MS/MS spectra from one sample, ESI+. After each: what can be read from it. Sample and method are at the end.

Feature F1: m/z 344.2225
180.1749: 1.000 <C12H22N+>
344.2216: 0.616 <C21H30NO3+ precursor>
123.0441: 0.501 <C7H7O2+>
178.1594: 0.335 <C12H20N+>
136.1122: 0.313 <C9H14N+>
147.0442: 0.298 <C9H7O2+>
119.0492: 0.294 <C8H7O+>
150.1279: 0.271 <C10H16N+>
179.1650: 0.247
165.0549: 0.221 <C9H9O3+>
163.1484: 0.189 <C12H19+>
107.0855: 0.116 <C8H11+>
121.1012: 0.113 <C9H13+>
107.0492: 0.099 <C7H7O+>
93.0699: 0.096 <C7H9+>
164.1436: 0.087 <C11H18N+>
194.1177: 0.074 <C11H16NO2+>
208.1335: 0.066 <C12H18NO2+>
95.0492: 0.059 <C6H7O+>
135.1170: 0.045 <C10H15+>
138.1280: 0.044 <C9H16N+>
96.0808: 0.042 <C6H10N+>
Call: Ion C21H30NO3+, likely [M+H]+ of C21H29NO3; structure open. Class: Carboxylic acids and derivatives. Confidence 0.82. RT = 5.4 min

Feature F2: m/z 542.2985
167.1544: 1.000 <C10H19N2+>
263.1393: 0.979 <C14H19N2O3+>
229.1551: 0.742 <C11H21N2O3+>
84.0807: 0.708 <C5H10N+>
195.1493: 0.537 <C11H19N2O+>
223.1444: 0.455 <C12H19N2O2+>
98.0964: 0.410 <C6H12N+>
542.2971: 0.372 <C28H40N5O6+ precursor>
86.0964: 0.347 <C5H12N+>
280.1664: 0.314 <C14H22N3O3+>
72.0807: 0.265 <C4H10N+>
332.1604: 0.223 <C17H22N3O4+>
139.0866: 0.197 <C7H11N2O+>
136.0393: 0.135 <C7H6NO2+>
173.1286: 0.134 <C8H17N2O2+>
273.1606: 0.134 <C16H21N2O2+>
126.1277: 0.127 <C8H16N+>
183.1493: 0.126 <C10H19N2O+>
219.1129: 0.094 <C12H15N2O2+>
171.1492: 0.089 <C9H19N2O+>
185.1649: 0.088 <C10H21N2O+>
190.0865: 0.086 <C11H12NO2+>
Call: Best ion formula, uncertain: C28H40N5O6+. This scan alone may not settle the call. Confidence 0.76. RT = 5.5 min

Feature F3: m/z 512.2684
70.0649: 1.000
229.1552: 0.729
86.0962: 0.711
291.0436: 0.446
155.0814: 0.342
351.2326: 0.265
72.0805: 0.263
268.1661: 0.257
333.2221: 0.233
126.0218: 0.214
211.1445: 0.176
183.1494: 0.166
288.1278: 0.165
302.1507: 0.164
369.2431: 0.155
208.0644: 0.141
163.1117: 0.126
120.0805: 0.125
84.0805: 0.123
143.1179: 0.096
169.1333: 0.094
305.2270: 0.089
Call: Small ions: 163.1117 C11H15O+, 155.0814 C7H11N2O2+, 143.1179 C7H15N2O+, 120.0805 C8H10N+, 86.0962 C5H12N+, 84.0805 C5H10N+, 72.0805 C4H10N+, 70.0649 C4H8N+. Often a marker: 86.0962 (leucine or isoleucine immonium), 70.0649 (proline immonium); isomers are possible. Ranked ion formulas (unconfirmed): C29H39ClN3O3+ (93% of fragment height). RT = 5.5 min

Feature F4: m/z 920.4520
433.2087: 1.000
263.1392: 0.669 <C14H19N2O3+>
171.0764: 0.261 <C7H11N2O3+>
716.3594: 0.229
320.1609: 0.128
188.1031: 0.120 <C7H14N3O3+>
460.2553: 0.104
920.4500: 0.097 <C45H62N9O12+ precursor>
488.2496: 0.083
143.0814: 0.066 <C6H11N2O2+>
284.1610: 0.058
256.1657: 0.053 <C12H22N3O3+>
127.0864: 0.047 <C6H11N2O+>
375.1667: 0.039
155.0814: 0.036
546.2923: 0.031
177.1022: 0.030
387.2039: 0.030
268.1298: 0.027
454.2296: 0.026
120.0807: 0.026
341.1820: 0.026
Call: Ion C45H62N9O12+, likely [M+H]+ of C45H61N9O12; structure open. Confidence 0.71. RT = 5.5 min

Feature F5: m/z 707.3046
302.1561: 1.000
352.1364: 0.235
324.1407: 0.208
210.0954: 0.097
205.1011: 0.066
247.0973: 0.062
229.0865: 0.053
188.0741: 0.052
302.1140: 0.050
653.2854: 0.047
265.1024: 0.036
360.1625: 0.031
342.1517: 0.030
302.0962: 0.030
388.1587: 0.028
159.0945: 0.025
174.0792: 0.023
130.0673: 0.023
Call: No confident match or formula. RT = 5.5 min

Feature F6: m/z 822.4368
171.0768: 1.000 <C7H11N2O3+>
169.1340: 0.924 <C9H17N2O+>
540.2869: 0.664 <C21H42N5O11+>
795.4463: 0.617
254.1512: 0.503 <C14H22O4+•>
805.4333: 0.452 <C37H59N9O11+•>
522.2765: 0.380
710.3571: 0.361 <C31H50N8O11+•>
197.1289: 0.344 <C10H17N2O2+>
256.1667: 0.334
284.1631: 0.320
399.1940: 0.293
456.2119: 0.291
426.2008: 0.289
494.2750: 0.281
427.2040: 0.270
341.1826: 0.256
539.2849: 0.255
457.2160: 0.253
170.1371: 0.248
255.1546: 0.247
143.0820: 0.246 <C6H11N2O2+>
Call: Ion C37H60N9O12+, likely [M+H]+ of C37H59N9O12; structure open. This scan alone may not settle the call. Confidence 0.88. RT = 5.5 min

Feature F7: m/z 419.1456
84.0808: 1.000 <C5H10N+>
283.1305: 0.479
137.0236: 0.406 <C7H5O3+>
220.0978: 0.215 <C12H14NO3+>
147.1131: 0.184 <C6H15N2O2+>
129.1025: 0.104 <C6H13N2O+>
130.0865: 0.103 <C6H12NO2+>
265.1197: 0.022
Call: [M+H]+ of C20H22N2O8; best candidate, uncertain: Azotochelin, O=C(NCCCCC(NC(=O)c1cccc(O)c1O)C(=O)O)c1cccc(O)c1O. Confidence 0.68. RT = 5.5 min.
Possible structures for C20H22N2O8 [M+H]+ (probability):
Azotochelin, O=C(NCCCCC(NC(=O)c1cccc(O)c1O)C(=O)O)c1cccc(O)c1O, p=0.68
not listed, p=0.32

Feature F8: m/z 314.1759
200.1076: 1.000 <C13H14NO+>
314.1768: 0.755 <C19H24NO3+ precursor>
72.0807: 0.429 <C4H10N+>
101.0345: 0.184
70.0651: 0.120 <C4H8N+>
84.0808: 0.101 <C5H10N+>
69.0698: 0.063 <C5H9+>
137.0233: 0.055 <C7H5O3+>
229.0614: 0.045
73.0285: 0.045 <C3H5O2+>
169.0976: 0.035
257.0565: 0.032
130.0656: 0.032
86.0964: 0.032
73.0648: 0.031
67.0543: 0.026
86.0600: 0.022
81.0696: 0.021
Call: Best ion formula, uncertain: C19H24NO3+. Confidence 0.81. RT = 5.5 min

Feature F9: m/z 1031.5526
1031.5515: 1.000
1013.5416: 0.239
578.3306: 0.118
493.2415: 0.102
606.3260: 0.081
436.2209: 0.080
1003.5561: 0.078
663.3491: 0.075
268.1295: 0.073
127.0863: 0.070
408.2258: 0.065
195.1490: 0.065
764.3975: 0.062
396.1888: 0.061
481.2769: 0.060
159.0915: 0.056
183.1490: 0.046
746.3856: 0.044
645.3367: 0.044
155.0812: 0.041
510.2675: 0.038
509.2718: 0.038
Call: Losses from the precursor: H2O to 1013.5416, CO to 1003.5561. Small ions: 159.0915 C10H11N2+, 127.0863 C6H11N2O+. Often a marker: 159.0915 (tryptophan immonium); isomers are possible. RT = 5.5 min

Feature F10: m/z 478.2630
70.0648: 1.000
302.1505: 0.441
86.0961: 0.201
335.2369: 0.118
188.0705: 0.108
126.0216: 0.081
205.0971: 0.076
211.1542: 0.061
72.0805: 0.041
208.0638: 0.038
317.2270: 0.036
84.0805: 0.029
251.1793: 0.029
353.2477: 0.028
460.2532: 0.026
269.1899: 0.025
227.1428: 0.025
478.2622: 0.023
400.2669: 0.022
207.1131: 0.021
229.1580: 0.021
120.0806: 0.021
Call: Ranked ion formulas (unconfirmed): C26H40NO5S+ (88% of fragment height). If right, neutral C26H39NO5S, [M+H]+. Under C26H40NO5S+: peaks explained: 335.2369 C24H31O+, 188.0705 C11H10NO2+, 126.0216 C2H8NO3S+, 86.0961 C5H12N+, 72.0805 C4H10N+, 70.0648 C4H8N+. RT = 5.5 min

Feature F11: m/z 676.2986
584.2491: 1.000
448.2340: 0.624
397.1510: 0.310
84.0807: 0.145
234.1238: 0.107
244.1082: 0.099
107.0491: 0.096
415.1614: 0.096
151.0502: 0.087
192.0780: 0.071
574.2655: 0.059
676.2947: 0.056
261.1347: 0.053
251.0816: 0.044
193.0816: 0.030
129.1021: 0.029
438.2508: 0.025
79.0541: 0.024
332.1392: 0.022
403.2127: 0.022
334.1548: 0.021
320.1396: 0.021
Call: Small ions: 107.0491 C7H7O+, 84.0807 C5H10N+. RT = 5.5 min

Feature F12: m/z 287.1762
168.0807: 1.000 <C12H10N+>
144.0807: 0.461 <C10H10N+>
210.1278: 0.406 <C15H16N+>
130.0651: 0.383 <C9H8N+>
270.1490: 0.357 <C17H20NO2+>
224.1435: 0.301 <C16H18N+>
146.0600: 0.276 <C9H8NO+>
214.1591: 0.254 <C15H20N+>
188.0707: 0.238 <C11H10NO2+>
182.0965: 0.142 <C13H12N+>
118.0651: 0.073 <C8H8N+>
57.0699: 0.063 <C4H9+>
158.1175: 0.062 <C8H16NO2+>
132.0807: 0.061 <C9H10N+>
210.0914: 0.058 <C14H12NO+>
156.0808: 0.055 <C11H10N+>
181.0886: 0.052
167.0731: 0.049
154.0650: 0.047 <C11H8N+>
170.0964: 0.044 <C12H12N+>
169.0887: 0.043
81.0698: 0.039
Call: Tentatively CCCCCC1NC(C(=O)O)Cc2c1[nH]c1ccccc21 or a related isomer (C17H22N2O2, [M+H]+). Confidence 0.51. RT = 5.7 min.
Possible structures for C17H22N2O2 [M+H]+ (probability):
CCCCCC1NC(C(=O)O)Cc2c1[nH]c1ccccc21, p=0.39
not listed, p=0.61

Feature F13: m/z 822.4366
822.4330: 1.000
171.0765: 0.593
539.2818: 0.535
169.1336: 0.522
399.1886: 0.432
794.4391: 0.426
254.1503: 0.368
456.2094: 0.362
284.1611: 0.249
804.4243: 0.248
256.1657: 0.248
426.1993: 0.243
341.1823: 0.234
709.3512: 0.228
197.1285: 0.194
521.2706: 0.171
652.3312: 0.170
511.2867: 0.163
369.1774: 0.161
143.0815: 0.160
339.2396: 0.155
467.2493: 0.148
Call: Losses from the precursor: H2O to 804.4243, CO to 794.4391. Small ions: 171.0765 C7H11N2O3+, 169.1336 C9H17N2O+, 143.0815 C6H11N2O2+. RT = 5.7 min

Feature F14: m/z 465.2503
141.1024: 1.000 <C7H13N2O+>
86.0965: 0.600 <C5H12N+>
159.0919: 0.431 <C10H11N2+>
272.1762: 0.362 <C16H22N3O+>
300.1710: 0.242 <C17H22N3O2+>
187.0869: 0.200 <C11H11N2O+>
335.1390: 0.187 <C20H19N2O3+>
132.0810: 0.135 <C9H10N+>
130.0654: 0.120 <C9H8N+>
113.1075: 0.108 <C6H13N2+>
70.0652: 0.099 <C4H8N+>
150.1280: 0.080 <C10H16N+>
352.1654: 0.077 <C20H22N3O3+>
144.0809: 0.074 <C10H10N+>
137.0460: 0.072 <C5H5N4O+>
120.0809: 0.070 <C8H10N+>
306.2627: 0.057
227.1545: 0.053 <C15H19N2+>
354.2509: 0.051
84.0809: 0.043 <C5H10N+>
69.0699: 0.041 <C5H9+>
72.0809: 0.039
Call: Tentatively CCC(C)C(N)C(=O)NC(Cc1c[nH]c2ccccc12)C(=O)NC(Cc1ccccc1)C(=O)O or a related isomer (C26H32N4O4, [M+H]+). Class: Polypeptides. Confidence 0.52. RT = 5.7 min.
Possible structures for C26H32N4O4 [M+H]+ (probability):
CCC(C)C(N)C(=O)NC(Cc1c[nH]c2ccccc12)C(=O)NC(Cc1ccccc1)C(=O)O, p=0.52
CC(C)CC(N)C(=O)NC(Cc1c[nH]c2ccccc12)C(=O)NC(Cc1ccccc1)C(=O)O, p=0.04
not listed, p=0.44

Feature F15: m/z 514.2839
335.2367: 1.000 <C24H31O+>
126.0218: 0.469 <C2H8NO3S+>
317.2267: 0.279 <C24H29+>
460.2510: 0.264 <C26H38NO4S+>
353.2470: 0.258 <C24H33O2+>
208.0639: 0.210 <C7H14NO4S+>
253.1587: 0.200 <C18H21O+>
227.1432: 0.180 <C16H19O+>
478.2605: 0.164 <C26H40NO5S+>
235.1482: 0.114 <C18H19+>
209.1326: 0.102 <C16H17+>
211.1482: 0.093 <C16H19+>
70.0650: 0.087 <C4H8N+>
225.1639: 0.081 <C17H21+>
199.1480: 0.073 <C15H19+>
197.1317: 0.069 <C15H17+>
86.0963: 0.067 <C5H12N+>
213.1638: 0.064 <C16H21+>
307.2423: 0.062 <C23H31+>
157.1009: 0.052 <C12H13+>
378.1738: 0.051
229.1582: 0.050 <C16H21O+>
Call: [M+H]+ of C26H43NO7S; best candidate, uncertain: 7-oxo-taurodeoxycholate, CC(CCC(=O)NCCS(=O)(=O)O)C1CCC2C3C(=O)CC4CC(O)CCC4(C)C3CC(O)C12C. Class: Steroids and steroid derivatives. Confidence 0.54. RT = 5.8 min.
Possible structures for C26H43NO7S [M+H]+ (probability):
7-oxo-taurodeoxycholate, CC(CCC(=O)NCCS(=O)(=O)O)C1CCC2C3C(=O)CC4CC(O)CCC4(C)C3CC(O)C12C, p=0.54
not listed, p=0.46

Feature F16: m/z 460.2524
335.2369: 1.000 <C24H31O+>
460.2530: 0.504 <C26H38NO4S+ precursor>
126.0215: 0.368 <C2H8NO3S+>
70.0648: 0.343 <C4H8N+>
253.1586: 0.307 <C18H21O+>
86.0960: 0.247 <C5H12N+>
317.2265: 0.237 <C24H29+>
166.0683: 0.217 <C9H12NS+>
211.1481: 0.193 <C16H19+>
227.1430: 0.182 <C16H19O+>
208.0637: 0.174 <C7H14NO4S+>
156.0764: 0.148
84.0804: 0.136 <C5H10N+>
235.1480: 0.124 <C18H19+>
72.0805: 0.121 <C4H10N+>
110.0708: 0.111
209.1322: 0.107 <C16H17+>
169.0981: 0.103
261.1637: 0.102 <C20H21+>
199.1480: 0.088 <C15H19+>
164.1068: 0.083 <C10H14NO+>
120.0806: 0.078 <C8H10N+>
Call: Best ion formula, uncertain: C26H38NO4S+. Confidence 0.53. RT = 5.8 min

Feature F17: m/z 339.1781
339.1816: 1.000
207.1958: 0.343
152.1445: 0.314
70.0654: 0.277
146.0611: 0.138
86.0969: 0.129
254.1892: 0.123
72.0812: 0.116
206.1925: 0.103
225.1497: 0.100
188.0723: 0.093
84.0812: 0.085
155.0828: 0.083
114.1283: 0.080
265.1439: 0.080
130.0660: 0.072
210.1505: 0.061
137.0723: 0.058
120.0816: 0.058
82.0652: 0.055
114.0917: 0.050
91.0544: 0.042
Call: Small ions: 114.1283 C7H16N+, 114.0917 C6H12NO+, 91.0544 C7H7+, 86.0969 C5H12N+, 84.0812 C5H10N+, 82.0652 C5H8N+, 72.0812 C4H10N+, 70.0654 C4H8N+. Often a marker: 86.0969 (leucine or isoleucine immonium), 84.0812 (lysine or pipecolate immonium), 70.0654 (proline immonium); isomers are possible. RT = 5.8 min

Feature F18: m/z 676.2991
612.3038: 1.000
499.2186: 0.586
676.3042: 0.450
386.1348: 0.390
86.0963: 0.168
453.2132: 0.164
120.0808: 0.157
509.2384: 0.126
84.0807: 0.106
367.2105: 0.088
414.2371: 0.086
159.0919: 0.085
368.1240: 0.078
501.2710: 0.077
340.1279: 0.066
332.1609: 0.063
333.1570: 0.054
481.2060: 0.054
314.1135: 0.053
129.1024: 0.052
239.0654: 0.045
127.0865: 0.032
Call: Small ions: 159.0919 C10H11N2+, 129.1024 C6H13N2O+, 120.0808 C8H10N+, 86.0963 C5H12N+, 84.0807 C5H10N+. Often a marker: 120.0808 (phenylalanine immonium), 86.0963 (leucine or isoleucine immonium); isomers are possible. Ranked ion formulas (unconfirmed): C36H46N5O4S2+ (100% of fragment height). RT = 5.8 min

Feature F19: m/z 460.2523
335.2368: 1.000 <C24H31O+>
187.1075: 0.312
70.0648: 0.310 <C4H8N+>
253.1587: 0.307 <C18H21O+>
126.0215: 0.266 <C2H8NO3S+>
166.0530: 0.264 <C5H12NO3S+>
120.0804: 0.229 <C8H10N+>
211.1478: 0.224 <C16H19+>
84.0804: 0.187 <C5H10N+>
317.2268: 0.174 <C24H29+>
188.1108: 0.150
86.0961: 0.140 <C5H12N+>
274.1628: 0.139 <C17H24NS+>
246.1681: 0.136
209.1322: 0.135 <C16H17+>
227.1431: 0.134 <C16H19O+>
235.1483: 0.127 <C18H19+>
188.1432: 0.112 <C13H18N+>
129.1019: 0.108
189.1462: 0.107
460.2579: 0.107
208.0634: 0.100 <C7H14NO4S+>
Call: Best ion formula, uncertain: C26H38NO4S+. Another ion of the same compound would help confirm this. Confidence 0.55. RT = 5.9 min

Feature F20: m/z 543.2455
279.1346: 1.000 <C14H19N2O4+>
221.0925: 0.855 <C11H13N2O3+>
407.2295: 0.412 <C20H31N4O5+>
362.2075: 0.190 <C19H28N3O4+>
543.2446: 0.165 <C27H35N4O8+ precursor>
84.0808: 0.133 <C5H10N+>
261.1238: 0.091 <C14H17N2O3+>
86.0965: 0.089 <C5H12N+>
349.1873: 0.073
72.0808: 0.068 <C4H10N+>
203.0818: 0.056 <C11H11N2O2+>
195.1131: 0.053 <C10H15N2O2+>
132.0656: 0.047 <C5H10NO3+>
389.2195: 0.046 <C20H29N4O4+>
253.1552: 0.039
137.0235: 0.034
485.2020: 0.033
227.1760: 0.031
199.1809: 0.030
298.2131: 0.029
262.1078: 0.028
228.1790: 0.027
Call: Ion C27H35N4O8+, likely [M+H]+ of C27H34N4O8; structure open. Confidence 0.82. RT = 5.9 min

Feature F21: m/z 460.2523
335.2372: 1.000 <C24H31O+>
126.0217: 0.417 <C2H8NO3S+>
317.2266: 0.385 <C24H29+>
235.1485: 0.348 <C18H19+>
84.0805: 0.348 <C5H10N+>
227.1431: 0.342 <C16H19O+>
253.1586: 0.277 <C18H21O+>
129.1019: 0.194
460.2560: 0.190 <C26H38NO4S+ precursor>
208.0640: 0.177 <C7H14NO4S+>
70.0649: 0.170 <C4H8N+>
199.1478: 0.163 <C15H19+>
209.1319: 0.157 <C16H17+>
86.0961: 0.156 <C5H12N+>
349.2164: 0.149 <C24H29O2+>
367.2262: 0.123 <C24H31O3+>
225.1640: 0.103 <C17H21+>
158.0807: 0.099 <C7H12NO3+>
72.0804: 0.098 <C4H10N+>
185.1322: 0.095 <C14H17+>
186.1488: 0.091 <C10H20NO2+>
95.0852: 0.089 <C7H11+>
Call: Best ion formula, uncertain: C26H38NO4S+. Possibly formed in the source. Confidence 0.53. RT = 6.1 min

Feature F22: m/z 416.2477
121.1013: 1.000 <C9H13+>
93.0699: 0.968 <C7H9+>
277.2178: 0.871
244.1376: 0.851 <C12H22NO2S+>
88.0393: 0.695 <C3H6NO2+>
155.0892: 0.686 <C9H15S+>
79.0542: 0.569 <C6H7+>
81.0698: 0.518 <C6H9+>
95.0855: 0.500 <C7H11+>
398.2384: 0.429
316.1594: 0.372
67.0542: 0.356 <C5H7+>
122.0271: 0.353 <C3H8NO2S+>
147.1171: 0.323 <C11H15+>
167.0893: 0.295 <C10H15S+>
133.1014: 0.253 <C10H13+>
91.0542: 0.249 <C7H7+>
107.0856: 0.248 <C8H11+>
70.0651: 0.242 <C4H8N+>
209.1004: 0.231 <C12H17OS+>
227.1110: 0.229 <C12H19O2S+>
309.1898: 0.222
Call: Ion C21H38NO5S+, likely [M+H]+ of C21H37NO5S; structure open. Confidence 0.80. RT = 6.2 min.
Possible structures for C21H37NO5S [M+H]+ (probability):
CCCCCC(O)C(C=C=CCCCCCCCC(=O)O)SCC(N)C(=O)O (in silico), p=0.10
not listed, p=0.90

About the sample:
Sample origin: Burkholderia
MS platform: Orbitrap ID-X
Study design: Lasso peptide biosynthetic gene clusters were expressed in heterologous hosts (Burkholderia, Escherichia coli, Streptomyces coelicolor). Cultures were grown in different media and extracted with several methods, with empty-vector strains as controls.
Medium: 2S4G
Extract: butanol
Method: Orbitrap ID-X LC-MS/MS
Study: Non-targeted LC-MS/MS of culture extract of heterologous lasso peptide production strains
